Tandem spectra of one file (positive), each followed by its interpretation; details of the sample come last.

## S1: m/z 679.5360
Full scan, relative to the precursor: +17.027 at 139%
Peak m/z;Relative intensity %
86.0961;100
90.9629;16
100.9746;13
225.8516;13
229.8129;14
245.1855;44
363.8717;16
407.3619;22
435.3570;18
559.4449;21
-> C38H71N4O6+; most likely C38H70N4O6 as [M+H]+. No structure assigned. Estimated probability 0.74. It comes off at 232 s. Collision energy 35.
Assigned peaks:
  m/z 559.4449 C34H59N2O4+
  m/z 435.3570 C26H47N2O3+
  m/z 407.3619 C25H47N2O2+
  m/z 245.1855 C12H25N2O3+
  m/z 86.0961 C5H12N+
Candidates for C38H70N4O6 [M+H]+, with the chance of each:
  CCCCCCCCCCCC1CC(=O)NC(CC(C)C)C(=O)NC(CC(C)C)C(=O)NC(CC(C)C)C(=O)NC(CC(C)C)C(=O)O1 (in silico) (12%)
  CCCCCCCCCCCC1CC(=O)NC(CC(C)C)C(=O)NC(CC(C)C)C(=O)NC(CC(C)C)C(=O)NC(C(C)CC)C(=O)O1 (in silico) (5%)
  none of these (83%)

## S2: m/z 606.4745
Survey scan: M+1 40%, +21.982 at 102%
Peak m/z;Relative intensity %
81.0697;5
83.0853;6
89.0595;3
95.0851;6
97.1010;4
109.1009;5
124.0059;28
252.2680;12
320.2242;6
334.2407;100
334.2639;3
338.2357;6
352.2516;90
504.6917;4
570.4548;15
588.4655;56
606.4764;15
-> C33H68NO6S+; most likely C33H67NO6S as [M+H]+. No structure assigned. Likely class: Fatty Acyls. Estimated probability 0.84. It comes off at 233 s. Collision energy 35.
Assigned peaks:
  m/z 606.4764 precursor
  m/z 588.4655 C33H66NO5S+ (loss of H2O)
  m/z 570.4548 C33H64NO4S+ (loss of 2 H2O)
  m/z 352.2516 C17H38NO4S+
  m/z 338.2357 C16H36NO4S+
  m/z 334.2407 C17H36NO3S+
  m/z 320.2242 C16H34NO3S+
  m/z 252.2680 C17H34N+
  m/z 124.0059 C2H6NO3S+
  m/z 109.1009 C8H13+
  m/z 95.0851 C7H11+
  m/z 83.0853 C6H11+
  m/z 81.0697 C6H9+
Candidates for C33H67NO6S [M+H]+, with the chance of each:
  CC(C)CCCCCCCCCCCC(O)C(=O)NC(CS(=O)(=O)O)C(O)CCCCCCCCCCCC(C)C (in silico) (7%)
  CCCCCCCCCCCCCCC(O)C(=O)NC(CS(=O)(=O)O)C(O)CCCCCCCCCCCCCC (4%)
  none of these (89%)

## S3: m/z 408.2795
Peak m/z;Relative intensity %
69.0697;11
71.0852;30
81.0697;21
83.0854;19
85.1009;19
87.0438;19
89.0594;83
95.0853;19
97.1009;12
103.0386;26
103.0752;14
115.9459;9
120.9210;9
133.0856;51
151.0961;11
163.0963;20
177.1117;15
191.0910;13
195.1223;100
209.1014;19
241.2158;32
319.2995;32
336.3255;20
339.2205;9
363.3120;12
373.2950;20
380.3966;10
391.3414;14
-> Fragments with one fitting formula: 163.0963 C7H15O4+, 151.0961 C6H15O4+, 103.0752 C5H11O2+, 103.0386 C4H7O3+, 97.1009 C7H13+, 95.0853 C7H11+, 89.0594 C4H9O2+, 87.0438 C4H7O2+, 85.1009 C6H13+, 83.0854 C6H11+, 81.0697 C6H9+, 71.0852 C5H11+, 69.0697 C5H9+. Possible markers: 89.0594 (polyethylene glycol unit). The spectrum may be mixed. It comes off at 233 s. Collision energy 35.

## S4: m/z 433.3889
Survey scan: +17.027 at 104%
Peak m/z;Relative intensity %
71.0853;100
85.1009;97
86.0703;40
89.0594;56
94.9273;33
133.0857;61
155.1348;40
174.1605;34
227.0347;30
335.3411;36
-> Tentative composition C25H53O5+. This scan alone may not settle the call. Estimated probability 0.71. It comes off at 234 s. Collision energy 35.
Assigned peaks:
  m/z 85.1009 C6H13+
  m/z 71.0853 C5H11+
Candidates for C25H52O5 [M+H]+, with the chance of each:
  2-[2-[2-(2-heptadecoxyethoxy)ethoxy]ethoxy]ethanol, CCCCCCCCCCCCCCCCCOCCOCCOCCOCCO (11%)
  1-[2-[2-[2-(2-pentoxyethoxy)ethoxy]ethoxy]ethoxy]dodecane, CCCCCCCCCCCCOCCOCCOCCOCCOCCCCC (4%)
  none of these (85%)

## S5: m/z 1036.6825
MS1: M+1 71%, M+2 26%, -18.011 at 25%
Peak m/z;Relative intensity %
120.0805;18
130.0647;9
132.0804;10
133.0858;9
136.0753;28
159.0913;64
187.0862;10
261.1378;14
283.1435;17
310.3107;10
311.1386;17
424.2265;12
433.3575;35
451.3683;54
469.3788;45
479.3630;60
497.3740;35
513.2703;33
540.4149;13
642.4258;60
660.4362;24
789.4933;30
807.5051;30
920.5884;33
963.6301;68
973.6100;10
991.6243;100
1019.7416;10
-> Losses from the precursor: C2H7N to 991.6243. Fragments with one fitting formula: 159.0913 C10H11N2+, 136.0753 C8H10NO+, 132.0804 C9H10N+, 130.0647 C9H8N+, 120.0805 C8H10N+. Possible markers: 159.0913 (tryptophan immonium), 136.0753 (tyrosine immonium), 120.0805 (phenylalanine immonium). It comes off at 234 s. Collision energy 35.

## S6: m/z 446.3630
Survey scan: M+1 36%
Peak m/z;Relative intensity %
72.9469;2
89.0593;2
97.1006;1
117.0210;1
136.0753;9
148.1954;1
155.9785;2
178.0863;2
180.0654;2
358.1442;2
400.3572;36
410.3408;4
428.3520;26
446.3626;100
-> Tentative composition C28H48NO3+. This scan alone may not settle the call. Estimated probability 0.90. It comes off at 234 s. Collision energy 35.
Assigned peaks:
  m/z 446.3626 precursor
  m/z 428.3520 C28H46NO2+ (loss of H2O)
  m/z 410.3408 C28H44NO+ (loss of 2 H2O)
  m/z 400.3572 C27H46NO+ (loss of CH2O2)
  m/z 180.0654 C9H10NO3+
  m/z 178.0863 C10H12NO2+
  m/z 136.0753 C8H10NO+

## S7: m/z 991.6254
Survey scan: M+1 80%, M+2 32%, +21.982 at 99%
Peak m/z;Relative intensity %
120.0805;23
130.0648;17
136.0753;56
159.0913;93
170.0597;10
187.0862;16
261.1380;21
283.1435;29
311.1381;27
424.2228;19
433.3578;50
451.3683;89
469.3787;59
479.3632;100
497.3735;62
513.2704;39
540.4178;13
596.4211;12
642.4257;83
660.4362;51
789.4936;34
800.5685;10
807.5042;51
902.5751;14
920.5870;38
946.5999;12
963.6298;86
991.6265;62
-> Tentative composition C58H83N6O8+. Estimated probability 0.50. It comes off at 235 s. Collision energy 35.
Assigned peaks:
  m/z 991.6265 precursor
  m/z 963.6298 C57H83N6O7+ (loss of CO)
  m/z 946.5999 C57H80N5O7+ (loss of CH3NO)
  m/z 920.5870 C55H78N5O7+ (loss of C3H5NO)
  m/z 902.5751 C55H76N5O6+ (loss of C3H7NO2)
  m/z 807.5042 C49H67N4O6+
  m/z 789.4936 C49H65N4O5+
  m/z 660.4362 C40H58N3O5+
  m/z 642.4257 C40H56N3O4+
  m/z 513.2704 C27H37N4O6+
  m/z 497.3735 C31H49N2O3+
  m/z 479.3632 C31H47N2O2+
  m/z 469.3787 C30H49N2O2+
  m/z 451.3683 C30H47N2O+
  m/z 433.3578 C30H45N2+
  m/z 424.2228 C24H30N3O4+
  m/z 311.1381 C18H19N2O3+
  m/z 283.1435 C17H19N2O2+
  m/z 261.1380 C18H17N2+
  m/z 187.0862 C11H11N2O+
  m/z 170.0597 C11H8NO+
  m/z 159.0913 C10H11N2+
  m/z 136.0753 C8H10NO+
  m/z 130.0648 C9H8N+
  m/z 120.0805 C8H10N+

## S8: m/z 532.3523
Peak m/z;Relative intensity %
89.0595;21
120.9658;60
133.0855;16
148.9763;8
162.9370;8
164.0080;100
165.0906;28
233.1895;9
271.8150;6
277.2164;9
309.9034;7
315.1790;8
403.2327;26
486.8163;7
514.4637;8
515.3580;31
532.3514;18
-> Composition C29H52NNaO4P+; not identified further. This ion alone may not settle the call. The spectrum may be mixed. It comes off at 235 s. Collision energy 35.

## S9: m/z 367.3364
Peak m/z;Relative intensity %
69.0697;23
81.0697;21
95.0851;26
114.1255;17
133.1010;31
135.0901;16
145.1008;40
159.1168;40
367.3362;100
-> Tentatively 4beta-hydroxy-cholesterol (LMST01010014), CC(C)CCCC(C)C1CCC2C3CC=C4C(O)C(O)CCC4(C)C3CCC12C or a related isomer (C27H46O2, [M+H-2H2O]+). Likely class: Steroids and steroid derivatives. Estimated probability 0.56. The spectrum may be mixed. It comes off at 235 s. Collision energy 35.
Assigned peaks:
  m/z 367.3362 precursor
  m/z 159.1168 C12H15+
  m/z 145.1008 C11H13+
  m/z 95.0851 C7H11+
  m/z 81.0697 C6H9+
  m/z 69.0697 C5H9+
Candidates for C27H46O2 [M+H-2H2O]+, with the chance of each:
  7alpha-Hydroxycholesterol, CC(C)CCCC(C)C1CCC2C3C(O)C=C4CC(O)CCC4(C)C3CCC12C (23%)
  CC(C)CCCC(C)C1CCC2(O)C3CC=C4CC(O)CCC4(C)C3CCC12C (12%)
  CC(C)CCCC(C)C1(O)CCC2C3CC=C4CC(O)CCC4(C)C3CCC21C (10%)
  4beta-hydroxy-cholesterol (LMST01010014), CC(C)CCCC(C)C1CCC2C3CC=C4C(O)C(O)CCC4(C)C3CCC12C (9%)
  CC(C)CCCC(C)C1CCC2C3C=CC4(O)CC(O)CCC4(C)C3CCC12C (7%)
  none of these (39%)

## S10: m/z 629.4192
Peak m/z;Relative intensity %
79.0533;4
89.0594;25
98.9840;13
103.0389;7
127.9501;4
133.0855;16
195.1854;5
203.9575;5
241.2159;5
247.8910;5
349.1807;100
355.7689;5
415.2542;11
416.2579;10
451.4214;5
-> Fragments with one fitting formula: 103.0389 C4H7O3+, 89.0594 C4H9O2+. Possible markers: 89.0594 (polyethylene glycol unit). The spectrum may be mixed. It comes off at 235 s. Collision energy 35.

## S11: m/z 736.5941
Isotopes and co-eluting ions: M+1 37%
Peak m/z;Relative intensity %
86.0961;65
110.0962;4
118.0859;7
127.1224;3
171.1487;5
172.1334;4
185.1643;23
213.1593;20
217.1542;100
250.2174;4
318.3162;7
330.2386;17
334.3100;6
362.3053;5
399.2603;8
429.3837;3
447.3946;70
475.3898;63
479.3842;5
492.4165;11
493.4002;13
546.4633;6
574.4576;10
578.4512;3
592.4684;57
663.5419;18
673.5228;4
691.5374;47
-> Losses from the precursor: C2H7N to 691.5374. Fragments with one fitting formula: 118.0859 C5H12NO2+, 86.0961 C5H12N+. Possible markers: 86.0961 (leucine or isoleucine immonium). It comes off at 236 s. Collision energy 35.

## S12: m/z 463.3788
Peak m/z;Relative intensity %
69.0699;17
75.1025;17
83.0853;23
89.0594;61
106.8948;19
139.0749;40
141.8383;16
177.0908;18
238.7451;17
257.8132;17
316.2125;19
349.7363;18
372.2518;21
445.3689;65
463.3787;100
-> Tentative composition C29H51O4+. This scan alone may not settle the call. It comes off at 236 s. Collision energy 35.

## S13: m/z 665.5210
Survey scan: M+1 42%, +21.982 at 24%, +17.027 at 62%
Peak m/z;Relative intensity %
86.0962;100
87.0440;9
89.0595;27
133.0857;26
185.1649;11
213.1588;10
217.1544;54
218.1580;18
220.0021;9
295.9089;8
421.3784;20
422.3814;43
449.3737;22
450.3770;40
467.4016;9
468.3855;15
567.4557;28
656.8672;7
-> C37H69N4O6+; most likely C37H68N4O6 as [M+H]+. No structure assigned. This ion alone may not settle the call. Estimated probability 0.81. It comes off at 236 s. Collision energy 35.
Assigned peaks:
  m/z 450.3770 C24H52NO6+
  m/z 449.3737 C27H49N2O3+
  m/z 421.3784 C26H49N2O2+
  m/z 217.1544 C10H21N2O3+
  m/z 213.1588 C11H21N2O2+
  m/z 185.1649 C10H21N2O+
  m/z 87.0440 C4H7O2+
  m/z 86.0962 C5H12N+

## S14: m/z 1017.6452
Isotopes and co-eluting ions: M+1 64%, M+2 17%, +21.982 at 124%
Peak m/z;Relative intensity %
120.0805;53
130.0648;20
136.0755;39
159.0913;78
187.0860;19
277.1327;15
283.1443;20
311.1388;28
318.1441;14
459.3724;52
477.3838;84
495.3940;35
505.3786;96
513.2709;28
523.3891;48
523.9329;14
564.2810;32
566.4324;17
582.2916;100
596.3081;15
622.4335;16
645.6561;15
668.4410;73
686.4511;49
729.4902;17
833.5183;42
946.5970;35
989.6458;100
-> Fragments with one fitting formula: 159.0913 C10H11N2+, 136.0755 C8H10NO+, 130.0648 C9H8N+, 120.0805 C8H10N+. Possible markers: 159.0913 (tryptophan immonium), 136.0755 (tyrosine immonium), 130.0648 (indole methylene). It comes off at 237 s. Collision energy 35.

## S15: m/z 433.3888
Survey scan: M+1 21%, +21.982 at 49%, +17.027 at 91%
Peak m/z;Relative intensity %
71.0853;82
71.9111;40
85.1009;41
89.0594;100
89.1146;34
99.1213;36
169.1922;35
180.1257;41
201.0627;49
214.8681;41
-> Tentative composition C25H53O5+. This scan alone may not settle the call. It comes off at 237 s. Collision energy 35.

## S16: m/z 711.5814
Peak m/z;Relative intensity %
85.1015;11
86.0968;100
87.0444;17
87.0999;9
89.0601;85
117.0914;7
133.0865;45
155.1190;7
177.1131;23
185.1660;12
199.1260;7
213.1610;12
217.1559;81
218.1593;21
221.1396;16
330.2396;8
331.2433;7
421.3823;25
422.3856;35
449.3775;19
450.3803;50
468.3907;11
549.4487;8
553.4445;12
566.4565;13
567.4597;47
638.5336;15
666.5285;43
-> Fragments with one fitting formula: 89.0601 C4H9O2+, 87.0444 C4H7O2+, 86.0968 C5H12N+, 85.1015 C6H13+. Possible markers: 89.0601 (polyethylene glycol unit), 86.0968 (leucine or isoleucine immonium). The spectrum may be mixed. It comes off at 237 s. Collision energy 35.

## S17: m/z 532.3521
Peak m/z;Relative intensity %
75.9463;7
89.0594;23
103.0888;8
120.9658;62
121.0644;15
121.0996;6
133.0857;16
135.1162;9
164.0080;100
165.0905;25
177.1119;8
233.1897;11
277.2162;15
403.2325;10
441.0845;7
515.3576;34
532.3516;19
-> Composition C29H52NNaO4P+; not identified further. This ion alone may not settle the call. The spectrum may be mixed. It comes off at 238 s. Collision energy 35.

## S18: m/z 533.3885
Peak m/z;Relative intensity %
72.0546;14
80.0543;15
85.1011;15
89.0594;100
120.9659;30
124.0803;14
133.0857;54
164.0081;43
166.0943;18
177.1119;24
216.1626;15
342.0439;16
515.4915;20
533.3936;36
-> Fragments with one fitting formula: 89.0594 C4H9O2+, 85.1011 C6H13+. Possible markers: 89.0594 (polyethylene glycol unit). The spectrum may be mixed. It comes off at 238 s. Collision energy 35.

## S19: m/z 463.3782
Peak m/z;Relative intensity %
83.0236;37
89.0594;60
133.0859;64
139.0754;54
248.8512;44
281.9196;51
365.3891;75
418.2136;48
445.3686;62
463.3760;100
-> Tentative composition C29H51O4+. This scan alone may not settle the call. It comes off at 239 s. Collision energy 35.

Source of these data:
Species: Homo sapiens
MS platform: Obitrap ID-X Tribrid
Decomposition stage: Skeletonised
Material: tibial bone
Time: 219 days post-mortem
Clinical group: deceased body donor
Method: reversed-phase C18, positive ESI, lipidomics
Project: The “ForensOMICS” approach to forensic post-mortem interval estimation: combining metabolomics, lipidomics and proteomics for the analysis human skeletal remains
